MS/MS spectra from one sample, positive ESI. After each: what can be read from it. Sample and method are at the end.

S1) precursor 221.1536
{221.1536, 1.00} "C14H21O2+ (precursor)"
{161.1326, 0.50} "C12H17+ (loss of C2H4O2)"
{133.1015, 0.17} "C10H13+ (loss of C4H8O2)"
{119.0871, 0.15}
{93.0709, 0.13} "C7H9+ (loss of C7H12O2)"
{178.1254, 0.12}
{119.0507, 0.12}
{163.0410, 0.10}
{58.0660, 0.09}
{95.0863, 0.08} "C7H11+ (loss of C7H10O2)"
{121.1018, 0.06} "C9H13+ (loss of C5H8O2)"
{176.9822, 0.05}
{151.0768, 0.05}
{91.0548, 0.05} "C7H7+ (loss of C7H14O2)"
Interpretation: Ion formula C14H21O2+; adduct and structure open. A better scan would help confirm this. Eluted at 290 s.

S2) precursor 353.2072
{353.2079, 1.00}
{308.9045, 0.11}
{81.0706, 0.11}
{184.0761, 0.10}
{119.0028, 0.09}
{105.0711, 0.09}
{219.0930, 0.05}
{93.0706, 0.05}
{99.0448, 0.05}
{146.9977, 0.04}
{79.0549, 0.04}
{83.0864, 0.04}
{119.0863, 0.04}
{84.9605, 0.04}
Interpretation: Small ions: 119.0863 C9H11+, 99.0448 C5H7O2+, 93.0706 C7H9+, 83.0864 C6H11+, 81.0706 C6H9+, 79.0549 C6H7+. Formula: undetermined. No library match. Eluted at 291 s.

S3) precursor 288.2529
{135.1171, 1.00} "C10H15+ (loss of C6H19NO3)"
{95.0856, 0.77} "C7H11+ (loss of C9H23NO3)"
{109.1013, 0.54} "C8H13+ (loss of C8H21NO3)"
{153.1275, 0.45} "C10H17O+ (loss of C6H17NO2)"
{107.0856, 0.31} "C8H11+ (loss of C8H23NO3)"
{121.1013, 0.27} "C9H13+ (loss of C7H21NO3)"
{83.0857, 0.24} "C6H11+"
{191.1797, 0.22} "C14H23+ (loss of C2H11NO3)"
{97.0649, 0.19} "C6H9O+ (loss of C10H25NO2)"
{57.0704, 0.19} "C4H9+"
{69.0702, 0.16} "C5H9+"
{59.0496, 0.15} "C3H7O+"
{136.1204, 0.15}
{93.0699, 0.14} "C7H9+ (loss of C9H25NO3)"
Interpretation: Ion C16H34NO3+, likely [M+NH4]+ of C16H30O3; structure open. Eluted at 290 s.
Possible structures for C16H30O3 [M+NH4]+ (probability): 7-(2-hydroxyethoxy)-2,4,7,9-tetramethyldec-5-yn-4-ol, CC(C)CC(C)(O)C#CC(C)(CC(C)C)OCCO, p=18%; something else, p=82%

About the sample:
Source: Mus musculus
Mass spectrometer: Q-Exactive
Preparation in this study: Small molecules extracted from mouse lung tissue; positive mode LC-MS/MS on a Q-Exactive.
Sample metadata: treatment: air control; material: lung tissue; time: 6 weeks; latitude and longitude as deposited: 32.84 N, 117.26 W; medium: high-fat diet; setting: On counter; method: positive mode LC-MS/MS, Q-Exactive; genotype: LDLR knockout
Title: Mouse Lung Tissue Extract
Repository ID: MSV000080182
